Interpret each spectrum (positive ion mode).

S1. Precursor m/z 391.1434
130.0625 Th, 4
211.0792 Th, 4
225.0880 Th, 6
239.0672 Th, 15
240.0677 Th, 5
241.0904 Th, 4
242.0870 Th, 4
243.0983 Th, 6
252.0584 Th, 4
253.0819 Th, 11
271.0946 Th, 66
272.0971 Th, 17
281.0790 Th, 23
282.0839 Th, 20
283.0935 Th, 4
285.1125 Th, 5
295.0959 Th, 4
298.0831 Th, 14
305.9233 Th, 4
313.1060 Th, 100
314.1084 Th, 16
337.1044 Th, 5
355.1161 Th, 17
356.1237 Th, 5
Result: Reads as metal adduct ion. Estimated probability 0.56. Retention 255 s.

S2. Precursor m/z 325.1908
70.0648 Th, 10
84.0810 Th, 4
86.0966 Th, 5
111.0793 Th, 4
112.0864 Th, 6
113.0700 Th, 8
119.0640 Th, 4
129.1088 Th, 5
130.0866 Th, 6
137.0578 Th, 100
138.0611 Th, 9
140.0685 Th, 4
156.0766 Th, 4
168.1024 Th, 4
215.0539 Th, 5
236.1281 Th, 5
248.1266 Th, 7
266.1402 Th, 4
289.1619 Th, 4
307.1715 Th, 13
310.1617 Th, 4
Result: Ion C15H25N4O4+, likely [M+H]+ of C15H24N4O4; structure open. Estimated probability 0.76. Retention 163 s.
Chance of each structure for C15H24N4O4 [M+H]+: COc1cc(CCC(=O)NCCC(O)CNC(=N)N)ccc1O (in silico): 16% | something else: 84%
Peak assignments: m/z 70.0648 C4H8N+ | m/z 86.0966 C5H12N+ | m/z 111.0793 C7H11O+ | m/z 112.0864 C5H10N3+ | m/z 113.0700 C5H9N2O+ | m/z 130.0866 C6H12NO2+ loss of C9H13N3O2 | m/z 168.1024 C9H14NO2+ loss of C6H11N3O2 | m/z 236.1281 C13H18NO3+ loss of C2H7N3O | m/z 248.1266 C14H18NO3+ loss of CH7N3O | m/z 266.1402 C14H20NO4+ loss of CH5N3

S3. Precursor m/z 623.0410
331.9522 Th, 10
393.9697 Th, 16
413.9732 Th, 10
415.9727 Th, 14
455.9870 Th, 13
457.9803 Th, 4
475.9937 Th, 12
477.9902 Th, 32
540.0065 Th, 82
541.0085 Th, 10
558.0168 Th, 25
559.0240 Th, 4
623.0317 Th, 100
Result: Reads as inorganic or metal-containing ion. Estimated probability 0.80. Retention 840 s.

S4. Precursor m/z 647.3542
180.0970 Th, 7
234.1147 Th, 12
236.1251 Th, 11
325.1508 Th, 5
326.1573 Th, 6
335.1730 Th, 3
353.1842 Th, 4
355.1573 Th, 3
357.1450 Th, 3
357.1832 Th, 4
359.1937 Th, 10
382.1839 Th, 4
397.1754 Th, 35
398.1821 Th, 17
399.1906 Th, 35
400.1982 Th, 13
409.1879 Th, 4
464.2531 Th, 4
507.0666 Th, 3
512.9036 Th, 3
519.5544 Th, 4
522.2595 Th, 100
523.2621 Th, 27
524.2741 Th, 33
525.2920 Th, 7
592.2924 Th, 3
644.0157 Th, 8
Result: Best ion formula, uncertain: C36H47N4O7+. Estimated probability 0.59. Retention 307 s.
Peak assignments: m/z 180.0970 C5H14N3O4+ | m/z 525.2920 C30H41N2O6+ loss of C6H6N2O

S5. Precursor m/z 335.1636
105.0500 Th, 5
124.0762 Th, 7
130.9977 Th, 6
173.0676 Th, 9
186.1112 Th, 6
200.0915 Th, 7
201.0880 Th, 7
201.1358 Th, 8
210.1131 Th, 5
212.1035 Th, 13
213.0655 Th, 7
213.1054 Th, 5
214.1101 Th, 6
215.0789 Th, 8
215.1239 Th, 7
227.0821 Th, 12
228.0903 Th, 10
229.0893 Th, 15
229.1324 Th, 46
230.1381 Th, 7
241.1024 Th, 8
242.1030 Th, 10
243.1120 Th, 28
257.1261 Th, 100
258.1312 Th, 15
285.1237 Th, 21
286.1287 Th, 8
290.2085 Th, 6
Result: Ion C17H23N2O5+, likely [M+H]+ of C17H22N2O5; structure open. This scan alone may not settle the call. Estimated probability 0.72. Retention 252 s.
Peak assignments: m/z 124.0762 C7H10NO+ | m/z 130.9977 C4H3O5+ | m/z 186.1112 C9H16NO3+ loss of C8H7NO2 | m/z 200.0915 C9H14NO4+ loss of C8H9NO | m/z 201.0880 C8H13N2O4+ loss of C9H10O | m/z 210.1131 C11H16NO3+ loss of C6H7NO2 | m/z 229.1324 C14H17N2O+ loss of C3H6O4 | m/z 242.1030 C11H16NO5+ loss of C6H7N | m/z 243.1120 C14H15N2O2+ loss of C3H8O3 | m/z 285.1237 C16H17N2O3+ loss of CH6O2

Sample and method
Organism or sample type: Homo sapiens
Instrument: maXis
Sample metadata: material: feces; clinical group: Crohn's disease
Study: IBD 200 Human Fecal and Serum Samples 020520
